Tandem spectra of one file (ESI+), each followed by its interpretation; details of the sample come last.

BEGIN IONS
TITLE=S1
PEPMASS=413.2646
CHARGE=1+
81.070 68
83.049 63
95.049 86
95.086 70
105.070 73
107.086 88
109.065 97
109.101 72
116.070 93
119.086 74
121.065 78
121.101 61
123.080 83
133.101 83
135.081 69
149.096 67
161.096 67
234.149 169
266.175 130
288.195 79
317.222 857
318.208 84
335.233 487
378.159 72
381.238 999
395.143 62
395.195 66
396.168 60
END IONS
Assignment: Precursor loses CH4O to 381.238. Formula candidates: C21H37N2O6+ (score 0.62, explains 89%). The first would be C21H36N2O6 as [M+H]+. If C21H37N2O6+: fragments: 381.238 C20H33N2O5+, 335.233 C19H31N2O3+, 317.222 C19H29N2O2+, 266.175 C15H24NO3+, 234.149 C14H20NO2+, 161.096 C11H13O+, 149.096 C10H13O+, 121.065 C8H9O+, 119.086 C9H11+, 116.070 C5H10NO2+, 109.101 C8H13+, 109.065 C7H9O+, 107.086 C8H11+, 105.070 C8H9+, 95.086 C7H11+, 95.049 C6H7O+, 83.049 C5H7O+, 81.070 C6H9+. Retention 404 s.

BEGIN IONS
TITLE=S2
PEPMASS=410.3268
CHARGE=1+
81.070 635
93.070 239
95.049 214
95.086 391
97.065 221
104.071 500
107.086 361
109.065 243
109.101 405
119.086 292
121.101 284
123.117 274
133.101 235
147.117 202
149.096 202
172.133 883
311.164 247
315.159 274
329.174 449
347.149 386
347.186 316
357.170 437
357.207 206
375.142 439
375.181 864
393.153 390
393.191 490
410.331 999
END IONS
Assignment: By mass alone: 172.133 C9H18NO2+, 149.096 C10H13O+, 147.117 C11H15+, 123.117 C9H15+, 119.086 C9H11+, 109.101 C8H13+, 109.065 C7H9O+, 107.086 C8H11+, 104.071 C4H10NO2+, 97.065 C6H9O+, 95.086 C7H11+, 95.049 C6H7O+, 93.070 C7H9+, 81.070 C6H9+. Retention 405 s.

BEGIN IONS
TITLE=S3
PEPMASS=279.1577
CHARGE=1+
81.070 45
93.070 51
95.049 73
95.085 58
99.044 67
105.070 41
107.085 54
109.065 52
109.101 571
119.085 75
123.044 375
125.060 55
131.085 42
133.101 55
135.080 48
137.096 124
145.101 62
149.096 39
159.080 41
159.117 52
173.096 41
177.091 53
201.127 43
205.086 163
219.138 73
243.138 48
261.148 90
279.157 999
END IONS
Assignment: Tentative composition C14H24NaO4+. Another ion of the same compound would help confirm this. (p = 0.87). Retention 409 s.
Annotated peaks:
  81.070 = C6H9+
  93.070 = C7H9+
  95.049 = C6H7O+
  95.085 = C7H11+
  99.044 = C5H7O2+
  105.070 = C8H9+
  107.085 = C8H11+
  109.065 = C7H9O+
  109.101 = C8H13+
  119.085 = C9H11+
  123.044 = C7H7O2+
  125.060 = C7H9O2+
  131.085 = C10H11+
  137.096 = C9H13O+
  149.096 = C10H13O+
  159.080 = C11H11O+
  159.117 = C12H15+
  173.096 = C12H13O+
  177.091 = C11H13O2+
  201.127 = C14H17O+
  219.138 = C14H19O2+
  279.157 = C14H24NaO4+ precursor

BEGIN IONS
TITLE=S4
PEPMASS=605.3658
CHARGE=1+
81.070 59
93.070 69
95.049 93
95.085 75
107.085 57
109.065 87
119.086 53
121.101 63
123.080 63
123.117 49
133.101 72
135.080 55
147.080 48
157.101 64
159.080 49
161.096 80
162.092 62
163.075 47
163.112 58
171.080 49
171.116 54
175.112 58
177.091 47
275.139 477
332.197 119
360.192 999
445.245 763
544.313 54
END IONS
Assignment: Tentative composition C30H49N6O7+. (p = 0.58). Retention 409 s.
Annotated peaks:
  81.070 = C6H9+
  93.070 = C7H9+
  95.049 = C6H7O+
  95.085 = C7H11+
  107.085 = C8H11+
  109.065 = C7H9O+
  119.086 = C9H11+
  123.117 = C9H15+
  147.080 = C10H11O+
  157.101 = C12H13+
  159.080 = C11H11O+
  161.096 = C11H13O+
  162.092 = C10H12NO+
  163.075 = C10H11O2+
  163.112 = C11H15O+
  171.080 = C12H11O+
  175.112 = C12H15O+
  177.091 = C11H13O2+
  275.139 = C15H19N2O3+
  332.197 = C18H26N3O3+
  360.192 = C19H26N3O4+
  445.245 = C23H33N4O5+
  544.313 = C28H42N5O6+

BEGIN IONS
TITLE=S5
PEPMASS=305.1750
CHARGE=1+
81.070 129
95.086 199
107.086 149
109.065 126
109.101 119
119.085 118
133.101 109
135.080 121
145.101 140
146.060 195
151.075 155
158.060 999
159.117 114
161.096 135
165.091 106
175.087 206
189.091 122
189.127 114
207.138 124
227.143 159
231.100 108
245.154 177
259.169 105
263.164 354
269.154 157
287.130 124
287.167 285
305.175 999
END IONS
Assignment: Ion formula C18H25O4+; adduct and structure open. A better scan would help confirm this. (p = 0.98). Retention 412 s.
Annotated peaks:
  81.070 = C6H9+
  95.086 = C7H11+
  107.086 = C8H11+
  109.065 = C7H9O+
  109.101 = C8H13+
  119.085 = C9H11+
  151.075 = C9H11O2+
  159.117 = C12H15+
  161.096 = C11H13O+
  165.091 = C10H13O2+
  189.091 = C12H13O2+
  189.127 = C13H17O+
  207.138 = C13H19O2+
  227.143 = C16H19O+
  245.154 = C16H21O2+
  259.169 = C17H23O2+
  263.164 = C16H23O3+
  269.154 = C18H21O2+
  305.175 = C18H25O4+ precursor

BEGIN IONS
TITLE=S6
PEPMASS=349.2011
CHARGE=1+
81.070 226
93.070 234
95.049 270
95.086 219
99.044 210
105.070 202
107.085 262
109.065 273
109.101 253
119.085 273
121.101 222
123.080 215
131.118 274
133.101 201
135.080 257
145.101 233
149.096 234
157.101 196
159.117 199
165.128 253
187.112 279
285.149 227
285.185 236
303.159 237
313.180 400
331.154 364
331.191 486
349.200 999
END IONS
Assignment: C20H29O5+; most likely C20H28O5 as [M+H]+. No structure assigned. (p = 0.71). Retention 412 s.
Annotated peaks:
  81.070 = C6H9+
  93.070 = C7H9+
  95.049 = C6H7O+
  95.086 = C7H11+
  99.044 = C5H7O2+
  105.070 = C8H9+
  107.085 = C8H11+
  109.065 = C7H9O+
  109.101 = C8H13+
  119.085 = C9H11+
  149.096 = C10H13O+
  157.101 = C12H13+
  159.117 = C12H15+
  165.128 = C11H17O+
  187.112 = C13H15O+
  285.149 = C18H21O3+
  285.185 = C19H25O2+
  303.159 = C18H23O4+
  313.180 = C20H25O3+
  331.191 = C20H27O4+
  349.200 = C20H29O5+ precursor

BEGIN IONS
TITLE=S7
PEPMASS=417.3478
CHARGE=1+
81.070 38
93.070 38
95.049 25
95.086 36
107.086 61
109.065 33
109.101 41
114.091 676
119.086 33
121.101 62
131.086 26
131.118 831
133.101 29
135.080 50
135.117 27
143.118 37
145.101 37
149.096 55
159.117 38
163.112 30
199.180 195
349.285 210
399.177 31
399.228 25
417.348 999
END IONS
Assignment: Tentative composition C26H45N2O2+. (p = 0.67). Retention 412 s.
Annotated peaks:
  81.070 = C6H9+
  93.070 = C7H9+
  95.086 = C7H11+
  107.086 = C8H11+
  109.101 = C8H13+
  114.091 = C6H12NO+
  131.118 = C6H15N2O+
  143.118 = C7H15N2O+
  149.096 = C10H13O+
  159.117 = C12H15+
  199.180 = C11H23N2O+
  349.285 = C21H37N2O2+
  417.348 = C26H45N2O2+ precursor

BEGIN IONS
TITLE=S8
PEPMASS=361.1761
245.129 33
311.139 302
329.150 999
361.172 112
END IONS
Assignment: C19H25N2O5+; most likely C19H24N2O5 as [M+H]+. No structure assigned. (p = 0.76). Retention 417 s.
Annotated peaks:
  311.139 = C18H19N2O3+
  329.150 = C18H21N2O4+
  361.172 = C19H25N2O5+ precursor

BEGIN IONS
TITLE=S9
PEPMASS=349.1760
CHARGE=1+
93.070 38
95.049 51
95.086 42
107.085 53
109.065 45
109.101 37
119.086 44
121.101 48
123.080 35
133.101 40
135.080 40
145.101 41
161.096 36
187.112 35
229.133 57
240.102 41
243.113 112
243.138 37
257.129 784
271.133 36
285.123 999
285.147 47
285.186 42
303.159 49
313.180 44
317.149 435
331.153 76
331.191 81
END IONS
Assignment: C18H25N2O5+; most likely C18H24N2O5 as [M+H]+. No structure assigned. (p = 0.90). Retention 420 s.
Annotated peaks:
  95.049 = C6H7O+
  95.086 = C7H11+
  107.085 = C8H11+
  109.065 = C7H9O+
  119.086 = C9H11+
  229.133 = C14H17N2O+
  240.102 = C15H14NO2+
  243.113 = C14H15N2O2+
  257.129 = C15H17N2O2+
  285.123 = C16H17N2O3+
  317.149 = C17H21N2O4+

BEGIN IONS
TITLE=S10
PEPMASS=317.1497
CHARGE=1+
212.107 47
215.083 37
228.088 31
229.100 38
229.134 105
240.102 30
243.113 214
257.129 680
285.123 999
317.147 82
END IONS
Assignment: C17H21N2O4+; most likely C17H20N2O4 as [M+H]+. No structure assigned. (p = 0.84). Retention 422 s.
Annotated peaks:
  212.107 = C14H14NO+
  229.134 = C14H17N2O+
  243.113 = C14H15N2O2+
  257.129 = C15H17N2O2+
  285.123 = C16H17N2O3+
  317.147 = C17H21N2O4+ precursor

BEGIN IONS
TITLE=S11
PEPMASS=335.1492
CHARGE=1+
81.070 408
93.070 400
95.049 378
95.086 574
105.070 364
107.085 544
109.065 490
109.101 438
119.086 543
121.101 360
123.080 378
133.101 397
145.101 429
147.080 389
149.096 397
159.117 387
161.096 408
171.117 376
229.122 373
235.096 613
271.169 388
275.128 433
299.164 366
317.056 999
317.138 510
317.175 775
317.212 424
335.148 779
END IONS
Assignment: Tentative composition C18H23O6+. (p = 0.79). Retention 424 s.
Annotated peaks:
  81.070 = C6H9+
  93.070 = C7H9+
  95.049 = C6H7O+
  95.086 = C7H11+
  105.070 = C8H9+
  107.085 = C8H11+
  109.065 = C7H9O+
  109.101 = C8H13+
  119.086 = C9H11+
  147.080 = C10H11O+
  149.096 = C10H13O+
  159.117 = C12H15+
  161.096 = C11H13O+
  171.117 = C13H15+
  229.122 = C15H17O2+
  235.096 = C13H15O4+
  275.128 = C16H19O4+
  317.138 = C18H21O5+
  335.148 = C18H23O6+ precursor

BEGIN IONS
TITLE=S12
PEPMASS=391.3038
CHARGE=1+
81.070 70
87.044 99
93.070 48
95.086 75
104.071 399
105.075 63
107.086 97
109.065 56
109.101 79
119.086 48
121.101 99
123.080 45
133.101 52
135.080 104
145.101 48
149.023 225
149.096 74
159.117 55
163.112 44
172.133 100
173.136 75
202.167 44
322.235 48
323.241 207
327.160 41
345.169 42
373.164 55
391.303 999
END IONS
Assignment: Ion formula C24H40NO3+; adduct and structure open. The selected precursor is its M+1 isotope peak. (p = 0.95). Retention 425 s.

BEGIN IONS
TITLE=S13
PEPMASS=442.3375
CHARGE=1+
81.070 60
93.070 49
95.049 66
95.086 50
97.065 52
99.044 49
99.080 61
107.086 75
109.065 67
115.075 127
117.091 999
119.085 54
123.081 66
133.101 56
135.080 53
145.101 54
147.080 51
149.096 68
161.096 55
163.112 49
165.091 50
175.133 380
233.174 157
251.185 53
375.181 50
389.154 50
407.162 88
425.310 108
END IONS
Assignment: [M+NH4]+ of C21H44O8; best candidate, uncertain: PPG (7), CC(O)COC(C)COC(C)COC(C)COC(C)COC(C)COC(C)CO. Likely class: Organooxygen compounds. (p = 0.69). Retention 426 s.
Annotated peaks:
  81.070 = C6H9+
  93.070 = C7H9+
  95.049 = C6H7O+
  95.086 = C7H11+
  97.065 = C6H9O+
  99.044 = C5H7O2+
  99.080 = C6H11O+
  107.086 = C8H11+
  109.065 = C7H9O+
  115.075 = C6H11O2+
  117.091 = C6H13O2+
  119.085 = C9H11+
  147.080 = C10H11O+
  149.096 = C10H13O+
  161.096 = C11H13O+
  163.112 = C11H15O+
  165.091 = C10H13O2+
  175.133 = C9H19O3+
  233.174 = C12H25O4+
  251.185 = C12H27O5+
  425.310 = C21H45O8+
Candidates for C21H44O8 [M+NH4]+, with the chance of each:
  PPG (7), CC(O)COC(C)COC(C)COC(C)COC(C)COC(C)COC(C)CO, p=0.69
  CC(O)COCC(C)OCC(C)OCC(C)OCC(C)OCC(C)OCC(C)O, p=0.04
  something else, p=0.27

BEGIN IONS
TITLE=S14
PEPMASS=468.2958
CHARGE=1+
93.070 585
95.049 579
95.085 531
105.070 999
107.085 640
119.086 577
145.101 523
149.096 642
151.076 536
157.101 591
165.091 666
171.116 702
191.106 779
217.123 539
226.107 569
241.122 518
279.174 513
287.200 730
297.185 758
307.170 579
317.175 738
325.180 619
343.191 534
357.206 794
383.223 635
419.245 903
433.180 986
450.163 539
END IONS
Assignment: Tentative composition C25H42NO7+. (p = 0.77). Retention 429 s.
Annotated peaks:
  93.070 = C7H9+
  95.049 = C6H7O+
  95.085 = C7H11+
  105.070 = C8H9+
  107.085 = C8H11+
  119.086 = C9H11+
  149.096 = C10H13O+
  151.076 = C9H11O2+
  157.101 = C12H13+
  165.091 = C10H13O2+
  171.116 = C13H15+
  191.106 = C12H15O2+
  217.123 = C14H17O2+
  226.107 = C11H16NO4+
  241.122 = C16H17O2+
  287.200 = C19H27O2+
  357.206 = C22H29O4+
  383.223 = C24H31O4+

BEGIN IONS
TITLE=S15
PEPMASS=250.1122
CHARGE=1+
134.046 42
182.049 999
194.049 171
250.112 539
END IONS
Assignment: [M+H]+ of C11H15N5S; best candidate, uncertain: N-(3-methylbut-2-enyl)-2-methylsulfanyl-7H-purin-6-amine, CSc1nc(NCC=C(C)C)c2[nH]cnc2n1. (p = 0.61). Retention 433 s.
Annotated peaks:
  134.046 = C5H4N5+
  182.049 = C6H8N5S+
  194.049 = C7H8N5S+
  250.112 = C11H16N5S+ precursor
Candidates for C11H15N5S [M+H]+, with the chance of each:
  N-(3-methylbut-2-enyl)-2-methylsulfanyl-7H-purin-6-amine, CSc1nc(NCC=C(C)C)c2[nH]cnc2n1, p=0.61
  something else, p=0.39

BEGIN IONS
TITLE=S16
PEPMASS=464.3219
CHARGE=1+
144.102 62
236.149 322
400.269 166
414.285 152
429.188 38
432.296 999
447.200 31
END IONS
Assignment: Tentative composition C23H46NO8+. (p = 0.57). Retention 433 s.
Annotated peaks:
  144.102 = C7H14NO2+
  236.149 = C10H22NO5+
  400.269 = C21H38NO6+
  414.285 = C22H40NO6+
  432.296 = C22H42NO7+

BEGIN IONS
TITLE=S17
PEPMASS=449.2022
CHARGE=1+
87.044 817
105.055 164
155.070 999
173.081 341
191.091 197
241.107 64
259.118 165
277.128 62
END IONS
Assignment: [M+H]+ of C20H32O11; best candidate, uncertain: CC(O)CC(=O)OC(C)CC(=O)OC(C)CC(=O)OC(C)CC(=O)OC(C)CC(=O)O. (p = 0.52). Retention 434 s.
Annotated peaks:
  87.044 = C4H7O2+
  105.055 = C4H9O3+
  155.070 = C8H11O3+
  173.081 = C8H13O4+
  191.091 = C8H15O5+
  241.107 = C12H17O5+
  259.118 = C12H19O6+
  277.128 = C12H21O7+
Candidates, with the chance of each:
  CC(O)CC(=O)OC(C)CC(=O)OC(C)CC(=O)OC(C)CC(=O)OC(C)CC(=O)O as [M+H]+, p=0.52
  CC(O)CC(=O)OC(C)CC(=O)OCC(OC(=O)CC(C)OC(=O)CC(C)O)C(O)CO as [M+H-H2O]+, p=0.06
  CC(O)CC(=O)OC(C)CC(=O)OCC(O)C(O)COC(=O)CC(C)OC(=O)CC(C)O as [M+H-H2O]+, p=0.05
  CC(O)CC(=O)OC(C)CC(=O)OC(CO)C(CO)OC(=O)CC(C)OC(=O)CC(C)O as [M+H-H2O]+, p=0.05
  CC(O)CC(=O)OCC(OC(=O)CC(C)O)C(COC(=O)CC(C)O)OC(=O)CC(C)O as [M+H-H2O]+, p=0.04
  something else, p=0.28

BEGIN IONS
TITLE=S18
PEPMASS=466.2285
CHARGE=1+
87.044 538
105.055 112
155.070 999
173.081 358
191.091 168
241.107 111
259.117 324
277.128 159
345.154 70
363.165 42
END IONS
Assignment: Likely CC(O)CC(=O)OC(C)CC(=O)OC(C)CC(=O)OC(C)CC(=O)OC(C)CC(=O)O (C20H32O11, [M+NH4]+). Likely class: Carboxylic acids and derivatives. (p = 0.74). Retention 436 s.
Annotated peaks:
  87.044 = C4H7O2+
  105.055 = C4H9O3+
  155.070 = C8H11O3+
  173.081 = C8H13O4+
  191.091 = C8H15O5+
  241.107 = C12H17O5+
  259.117 = C12H19O6+
  277.128 = C12H21O7+
  345.154 = C16H25O8+
  363.165 = C16H27O9+
Candidates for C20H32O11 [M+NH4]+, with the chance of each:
  CC(O)CC(=O)OC(C)CC(=O)OC(C)CC(=O)OC(C)CC(=O)OC(C)CC(=O)O, p=0.74
  something else, p=0.26

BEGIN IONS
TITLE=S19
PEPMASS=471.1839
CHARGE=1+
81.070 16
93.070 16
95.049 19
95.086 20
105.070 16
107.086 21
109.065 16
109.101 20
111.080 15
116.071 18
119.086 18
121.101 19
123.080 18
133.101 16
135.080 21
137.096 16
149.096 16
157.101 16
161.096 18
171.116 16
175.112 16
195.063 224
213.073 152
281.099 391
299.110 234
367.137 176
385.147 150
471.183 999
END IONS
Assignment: Likely CC(O)CC(=O)OC(C)CC(=O)OC(C)CC(=O)OC(C)CC(=O)OC(C)CC(=O)O (C20H32O11, [M+Na]+). Likely class: Carboxylic acids and derivatives. (p = 0.76). Retention 436 s.
Annotated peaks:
  93.070 = C7H9+
  95.049 = C6H7O+
  95.086 = C7H11+
  105.070 = C8H9+
  107.086 = C8H11+
  109.065 = C7H9O+
  109.101 = C8H13+
  119.086 = C9H11+
  137.096 = C9H13O+
  157.101 = C12H13+
  161.096 = C11H13O+
  171.116 = C13H15+
  175.112 = C12H15O+
  195.063 = C8H12NaO4+
  213.073 = C8H14NaO5+
  281.099 = C12H18NaO6+
  299.110 = C12H20NaO7+
  367.137 = C16H24NaO8+
  385.147 = C16H26NaO9+
  471.183 = C20H32NaO11+ precursor
Candidates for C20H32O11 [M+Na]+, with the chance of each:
  CC(O)CC(=O)OC(C)CC(=O)OC(C)CC(=O)OC(C)CC(=O)OC(C)CC(=O)O, p=0.76
  something else, p=0.24

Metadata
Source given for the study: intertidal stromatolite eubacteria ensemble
MS platform: Q Exactive
Preparation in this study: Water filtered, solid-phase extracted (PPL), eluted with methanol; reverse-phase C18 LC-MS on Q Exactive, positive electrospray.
This injection: setting: stromatolite barrage pool; material: pool water (dissolved organic matter); method: C18 reverse phase, positive ESI, Q Exactive; site: S7
Title: South African (Nov 2018) stromatolites Dissolved Organic Matter analysis of Schoenmakerskop barrage pool
